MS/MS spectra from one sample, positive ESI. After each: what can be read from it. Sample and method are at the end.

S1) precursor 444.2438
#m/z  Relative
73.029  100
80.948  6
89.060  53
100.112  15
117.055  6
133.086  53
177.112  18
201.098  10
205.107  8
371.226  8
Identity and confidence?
By mass alone: 133.086 C6H13O3+, 89.060 C4H9O2+, 73.029 C3H5O2+. Retention 8.9 min.

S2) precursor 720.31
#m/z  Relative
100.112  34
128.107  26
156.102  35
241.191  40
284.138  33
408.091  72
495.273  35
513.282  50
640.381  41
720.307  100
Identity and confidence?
By mass alone: 128.107 C7H14NO+, 100.112 C6H14N+. Retention 8.9 min.

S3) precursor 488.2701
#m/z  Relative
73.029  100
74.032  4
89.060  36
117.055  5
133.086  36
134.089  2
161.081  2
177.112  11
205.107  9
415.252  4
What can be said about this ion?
By mass alone: 89.060 C4H9O2+, 73.029 C3H5O2+. Retention 9.0 min.

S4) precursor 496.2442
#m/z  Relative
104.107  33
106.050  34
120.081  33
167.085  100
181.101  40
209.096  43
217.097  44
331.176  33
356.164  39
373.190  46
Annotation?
By mass alone: 120.081 C8H10N+, 106.050 C3H8NO3+, 104.107 C5H14NO+. Retention 9.0 min.

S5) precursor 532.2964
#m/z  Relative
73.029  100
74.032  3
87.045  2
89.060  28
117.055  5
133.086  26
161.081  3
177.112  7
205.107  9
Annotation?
By mass alone: 133.086 C6H13O3+, 89.060 C4H9O2+, 73.029 C3H5O2+. Retention 9.1 min.

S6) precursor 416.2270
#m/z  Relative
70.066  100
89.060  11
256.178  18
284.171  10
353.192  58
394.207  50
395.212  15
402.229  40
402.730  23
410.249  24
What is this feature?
By mass alone: 89.060 C4H9O2+, 70.066 C4H8N+. Retention 9.1 min.

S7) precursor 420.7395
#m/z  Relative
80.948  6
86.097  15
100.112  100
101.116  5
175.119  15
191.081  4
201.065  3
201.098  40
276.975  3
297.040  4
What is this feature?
By mass alone: 100.112 C6H14N+, 86.097 C5H12N+. Retention 9.1 min.

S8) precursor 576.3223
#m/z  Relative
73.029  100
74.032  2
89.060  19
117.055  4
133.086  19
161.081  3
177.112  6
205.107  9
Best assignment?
By mass alone: 133.086 C6H13O3+, 89.060 C4H9O2+, 73.029 C3H5O2+. Retention 9.1 min.

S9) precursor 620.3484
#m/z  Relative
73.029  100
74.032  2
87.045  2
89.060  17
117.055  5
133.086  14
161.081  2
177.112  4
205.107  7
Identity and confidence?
By mass alone: 117.055 C5H9O3+, 89.060 C4H9O2+, 73.029 C3H5O2+. Retention 9.2 min.

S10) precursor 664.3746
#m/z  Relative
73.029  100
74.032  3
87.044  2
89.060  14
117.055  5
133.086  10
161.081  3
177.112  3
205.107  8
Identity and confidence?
By mass alone: 89.060 C4H9O2+, 73.029 C3H5O2+. Retention 9.2 min.

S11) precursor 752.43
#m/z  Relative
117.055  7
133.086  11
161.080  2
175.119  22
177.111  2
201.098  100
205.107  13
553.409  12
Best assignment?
By mass alone: 133.086 C6H13O3+, 117.055 C5H9O3+. Retention 9.2 min.

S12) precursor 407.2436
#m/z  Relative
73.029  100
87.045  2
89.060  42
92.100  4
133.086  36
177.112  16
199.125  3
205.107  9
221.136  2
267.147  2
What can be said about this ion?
By mass alone: 133.086 C6H13O3+, 89.060 C4H9O2+, 73.029 C3H5O2+. Retention 9.3 min.

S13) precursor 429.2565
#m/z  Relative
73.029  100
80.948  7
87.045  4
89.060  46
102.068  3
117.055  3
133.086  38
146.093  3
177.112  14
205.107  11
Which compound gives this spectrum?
By mass alone: 89.060 C4H9O2+, 73.029 C3H5O2+. Retention 9.4 min.

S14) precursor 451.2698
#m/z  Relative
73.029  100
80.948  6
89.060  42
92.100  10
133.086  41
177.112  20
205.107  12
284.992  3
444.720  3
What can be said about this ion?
By mass alone: 133.086 C6H13O3+, 89.060 C4H9O2+, 73.029 C3H5O2+. Retention 9.4 min.

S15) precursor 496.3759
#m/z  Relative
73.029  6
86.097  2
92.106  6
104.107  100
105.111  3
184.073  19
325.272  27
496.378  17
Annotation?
By mass alone: 104.107 C5H14NO+, 73.029 C3H5O2+. Retention 9.6 min.

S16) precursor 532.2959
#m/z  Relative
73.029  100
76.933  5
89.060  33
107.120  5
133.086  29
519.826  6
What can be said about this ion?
By mass alone: 133.086 C6H13O3+, 89.060 C4H9O2+, 73.029 C3H5O2+. Retention 9.8 min.

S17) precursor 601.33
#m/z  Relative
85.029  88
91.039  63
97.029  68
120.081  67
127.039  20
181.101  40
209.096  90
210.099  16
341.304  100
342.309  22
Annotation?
By mass alone: 120.081 C8H10N+, 97.029 C5H5O2+, 85.029 C4H5O2+. Retention 9.9 min.

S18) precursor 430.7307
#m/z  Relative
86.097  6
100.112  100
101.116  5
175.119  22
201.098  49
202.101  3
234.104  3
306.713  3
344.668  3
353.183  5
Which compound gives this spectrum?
By mass alone: 100.112 C6H14N+, 86.097 C5H12N+. Retention 10.0 min.

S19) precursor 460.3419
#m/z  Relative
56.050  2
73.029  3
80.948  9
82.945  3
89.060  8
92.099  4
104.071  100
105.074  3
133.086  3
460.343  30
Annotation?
By mass alone: 104.071 C4H10NO2+, 89.060 C4H9O2+. Retention 10.1 min.

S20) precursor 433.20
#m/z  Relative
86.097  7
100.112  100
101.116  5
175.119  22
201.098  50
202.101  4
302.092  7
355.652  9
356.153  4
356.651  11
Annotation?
By mass alone: 100.112 C6H14N+, 86.097 C5H12N+. Retention 10.1 min.

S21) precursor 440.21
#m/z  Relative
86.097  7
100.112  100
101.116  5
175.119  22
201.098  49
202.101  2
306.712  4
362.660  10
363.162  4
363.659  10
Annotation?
By mass alone: 100.112 C6H14N+, 86.097 C5H12N+. Retention 10.1 min.

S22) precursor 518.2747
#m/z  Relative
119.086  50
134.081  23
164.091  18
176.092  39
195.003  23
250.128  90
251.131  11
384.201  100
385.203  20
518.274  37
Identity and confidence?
By mass alone: 134.081 C5H12NO3+, 119.086 C9H11+. Retention 10.1 min.

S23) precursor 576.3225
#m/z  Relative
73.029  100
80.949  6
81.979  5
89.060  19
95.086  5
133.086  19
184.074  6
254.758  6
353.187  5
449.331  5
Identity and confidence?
By mass alone: 133.086 C6H13O3+, 89.060 C4H9O2+, 73.029 C3H5O2+. Retention 10.2 min.

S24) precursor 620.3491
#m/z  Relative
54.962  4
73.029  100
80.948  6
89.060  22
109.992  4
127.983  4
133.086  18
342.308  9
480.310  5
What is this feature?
By mass alone: 133.086 C6H13O3+, 89.060 C4H9O2+, 73.029 C3H5O2+. Retention 10.2 min.

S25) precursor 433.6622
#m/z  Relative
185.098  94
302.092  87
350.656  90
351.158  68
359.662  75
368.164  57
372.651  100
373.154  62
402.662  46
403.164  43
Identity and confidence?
No confident match or formula. Retention 10.4 min.

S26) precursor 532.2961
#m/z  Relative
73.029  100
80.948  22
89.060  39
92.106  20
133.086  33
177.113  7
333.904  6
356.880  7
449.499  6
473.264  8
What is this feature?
By mass alone: 133.086 C6H13O3+, 89.060 C4H9O2+, 73.029 C3H5O2+. Retention 10.5 min.

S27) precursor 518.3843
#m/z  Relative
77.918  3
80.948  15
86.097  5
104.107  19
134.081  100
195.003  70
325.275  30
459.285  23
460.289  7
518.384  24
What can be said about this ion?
By mass alone: 134.081 C5H12NO3+, 104.107 C5H14NO+, 86.097 C5H12N+. Retention 10.6 min.

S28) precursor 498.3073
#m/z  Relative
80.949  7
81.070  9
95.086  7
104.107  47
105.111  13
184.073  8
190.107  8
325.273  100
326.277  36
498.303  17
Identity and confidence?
By mass alone: 104.107 C5H14NO+, 95.086 C7H11+, 81.070 C6H9+. Retention 10.6 min.

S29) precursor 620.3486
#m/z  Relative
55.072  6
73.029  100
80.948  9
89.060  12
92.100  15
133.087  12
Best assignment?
By mass alone: 133.087 C6H13O3+, 89.060 C4H9O2+, 73.029 C3H5O2+. Retention 10.6 min.

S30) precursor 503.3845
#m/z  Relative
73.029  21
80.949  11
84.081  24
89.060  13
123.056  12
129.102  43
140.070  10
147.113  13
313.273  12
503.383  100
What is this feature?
By mass alone: 129.102 C6H13N2O+, 84.081 C5H10N+, 73.029 C3H5O2+. Retention 10.7 min.

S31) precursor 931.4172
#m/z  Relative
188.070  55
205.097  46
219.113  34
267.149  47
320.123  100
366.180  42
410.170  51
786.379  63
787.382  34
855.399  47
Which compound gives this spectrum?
Unknown. Retention 10.7 min.

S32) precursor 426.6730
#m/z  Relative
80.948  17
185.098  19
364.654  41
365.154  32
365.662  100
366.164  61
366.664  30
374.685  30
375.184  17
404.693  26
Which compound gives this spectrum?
Likely inorganic or metal-containing ion. Retention 10.8 min.

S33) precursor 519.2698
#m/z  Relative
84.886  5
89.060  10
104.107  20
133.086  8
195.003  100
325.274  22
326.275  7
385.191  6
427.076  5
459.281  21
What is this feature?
By mass alone: 104.107 C5H14NO+, 89.060 C4H9O2+. Retention 10.8 min.

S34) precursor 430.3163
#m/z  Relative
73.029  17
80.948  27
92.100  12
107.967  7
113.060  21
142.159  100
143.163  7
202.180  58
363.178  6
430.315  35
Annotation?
By mass alone: 142.159 C9H20N+, 113.060 C6H9O2+, 73.029 C3H5O2+. Retention 10.8 min.

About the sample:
Organism: Theonella swinhoei
Instrument: Q Exactive
Preparation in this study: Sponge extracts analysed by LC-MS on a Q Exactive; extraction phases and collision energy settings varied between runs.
Material: sponge tissue
Data set: Theonella swinhoei (white chemotype)
Accession: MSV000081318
